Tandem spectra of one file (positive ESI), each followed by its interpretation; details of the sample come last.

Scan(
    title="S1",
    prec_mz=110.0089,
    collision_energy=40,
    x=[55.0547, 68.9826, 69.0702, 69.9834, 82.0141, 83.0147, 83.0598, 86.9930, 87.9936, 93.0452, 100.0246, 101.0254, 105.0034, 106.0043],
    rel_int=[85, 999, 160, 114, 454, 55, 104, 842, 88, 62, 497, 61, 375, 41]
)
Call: Probably not a sample metabolite as such: magnesium adduct ion, MgC3H4NO2+. RT = 1.5 min

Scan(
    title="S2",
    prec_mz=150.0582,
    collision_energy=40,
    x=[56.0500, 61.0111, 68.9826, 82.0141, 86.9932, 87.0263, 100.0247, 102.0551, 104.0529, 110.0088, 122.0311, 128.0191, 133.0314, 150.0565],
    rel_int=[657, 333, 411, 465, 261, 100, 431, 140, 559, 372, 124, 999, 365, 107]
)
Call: Ion formula C5H12NO2S+; adduct and structure open. Some main peaks are unassigned, so the spectrum may be mixed. RT = 1.5 min

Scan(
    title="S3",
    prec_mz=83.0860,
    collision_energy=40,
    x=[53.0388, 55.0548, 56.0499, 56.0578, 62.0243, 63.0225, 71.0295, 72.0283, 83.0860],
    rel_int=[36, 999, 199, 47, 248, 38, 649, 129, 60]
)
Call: Neutral losses: C2H4 to 55.0548. Low-mass fragments fit 55.0548 C4H7+. The spectrum may be mixed. RT = 1.5 min

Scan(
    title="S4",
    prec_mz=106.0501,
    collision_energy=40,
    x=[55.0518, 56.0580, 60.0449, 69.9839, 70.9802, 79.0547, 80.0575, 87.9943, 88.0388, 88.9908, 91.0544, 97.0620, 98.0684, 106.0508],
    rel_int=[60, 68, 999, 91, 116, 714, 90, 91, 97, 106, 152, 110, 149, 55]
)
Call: [M+H]+ of C3H7NO3, probably SERINE, NC(CO)C(=O)O. RT = 1.5 min

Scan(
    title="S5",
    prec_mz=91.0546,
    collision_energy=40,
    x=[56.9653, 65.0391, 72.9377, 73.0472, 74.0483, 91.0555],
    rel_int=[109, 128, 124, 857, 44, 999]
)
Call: Likely siloxane background ion. The spectrum may be mixed. RT = 1.5 min

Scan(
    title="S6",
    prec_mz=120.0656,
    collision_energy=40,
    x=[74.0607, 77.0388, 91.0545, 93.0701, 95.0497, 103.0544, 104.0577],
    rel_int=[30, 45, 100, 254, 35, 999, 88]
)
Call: Ion formula C4H10NO3+; adduct and structure open. The spectrum may be mixed. RT = 1.5 min

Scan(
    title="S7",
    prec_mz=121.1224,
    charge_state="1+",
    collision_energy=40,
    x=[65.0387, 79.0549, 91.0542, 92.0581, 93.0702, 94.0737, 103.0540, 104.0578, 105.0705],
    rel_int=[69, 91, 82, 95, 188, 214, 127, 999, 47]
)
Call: No annotation. RT = 1.5 min

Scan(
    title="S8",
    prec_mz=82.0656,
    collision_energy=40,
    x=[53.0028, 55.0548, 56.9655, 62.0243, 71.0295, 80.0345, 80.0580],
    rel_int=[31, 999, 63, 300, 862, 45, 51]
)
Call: Neutral losses: HCN to 55.0548. Low-mass fragments fit 55.0548 C4H7+. RT = 1.5 min

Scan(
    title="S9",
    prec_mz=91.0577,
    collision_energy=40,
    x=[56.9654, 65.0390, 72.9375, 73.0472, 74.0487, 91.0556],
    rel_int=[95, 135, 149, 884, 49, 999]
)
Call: Likely siloxane background ion. RT = 1.5 min

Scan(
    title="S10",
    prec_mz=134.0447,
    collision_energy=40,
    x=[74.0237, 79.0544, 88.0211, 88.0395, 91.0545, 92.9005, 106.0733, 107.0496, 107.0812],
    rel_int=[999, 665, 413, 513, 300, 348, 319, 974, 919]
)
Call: [M+H]+ of C4H7NO4, probably Aspartic acid, NC(CC(=O)O)C(=O)O. Some main peaks are unassigned, so the spectrum may be mixed. RT = 1.5 min

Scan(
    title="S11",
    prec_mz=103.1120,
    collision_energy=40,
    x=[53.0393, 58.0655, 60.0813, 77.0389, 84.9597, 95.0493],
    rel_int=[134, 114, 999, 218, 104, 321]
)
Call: Best ion formula, uncertain: C6H15O+. This ion alone may not settle the call. Some main peaks are unassigned, so the spectrum may be mixed. RT = 1.5 min

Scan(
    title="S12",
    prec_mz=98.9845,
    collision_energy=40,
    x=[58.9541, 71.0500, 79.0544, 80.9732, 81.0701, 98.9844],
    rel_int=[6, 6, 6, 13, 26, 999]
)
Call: Neutral losses: H2O to 80.9732. RT = 1.5 min

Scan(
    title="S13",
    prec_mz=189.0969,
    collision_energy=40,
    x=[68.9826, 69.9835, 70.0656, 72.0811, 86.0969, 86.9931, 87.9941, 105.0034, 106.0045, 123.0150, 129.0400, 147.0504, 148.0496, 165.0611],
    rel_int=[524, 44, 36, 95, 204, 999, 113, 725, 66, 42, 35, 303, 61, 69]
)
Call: Neutral losses: C3H6 to 147.0504. RT = 1.5 min

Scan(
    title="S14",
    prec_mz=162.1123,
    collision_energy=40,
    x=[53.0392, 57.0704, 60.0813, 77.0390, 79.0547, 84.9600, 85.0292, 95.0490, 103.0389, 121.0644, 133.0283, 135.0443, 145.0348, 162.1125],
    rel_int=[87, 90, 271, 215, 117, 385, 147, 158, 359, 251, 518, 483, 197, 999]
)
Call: Ion formula C7H16NO3+; adduct and structure open. RT = 1.5 min

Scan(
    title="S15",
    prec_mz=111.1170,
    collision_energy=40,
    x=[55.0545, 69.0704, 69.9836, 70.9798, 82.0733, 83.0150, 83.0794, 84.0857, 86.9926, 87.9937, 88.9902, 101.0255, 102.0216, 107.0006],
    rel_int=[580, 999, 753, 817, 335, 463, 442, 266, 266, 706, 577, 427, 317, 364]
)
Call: Ion formula C8H15+; adduct and structure open. May be an in-source fragment. Some main peaks are unassigned, so the spectrum may be mixed. The spectrum may be mixed. RT = 1.5 min

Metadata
Species: Homo sapiens
Mass spectrometer: Thermo Q Exactive HF-X Orbitrap
Study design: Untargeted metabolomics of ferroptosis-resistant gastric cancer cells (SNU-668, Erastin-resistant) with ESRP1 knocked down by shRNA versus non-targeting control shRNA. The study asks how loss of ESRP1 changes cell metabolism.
Method: positive ion mode
Material: gastric cancer cells
Genotype: non-targeting control shRNA
Strain: SNU-668 Erastin-resistant
Sample: sample source: NC2
Study: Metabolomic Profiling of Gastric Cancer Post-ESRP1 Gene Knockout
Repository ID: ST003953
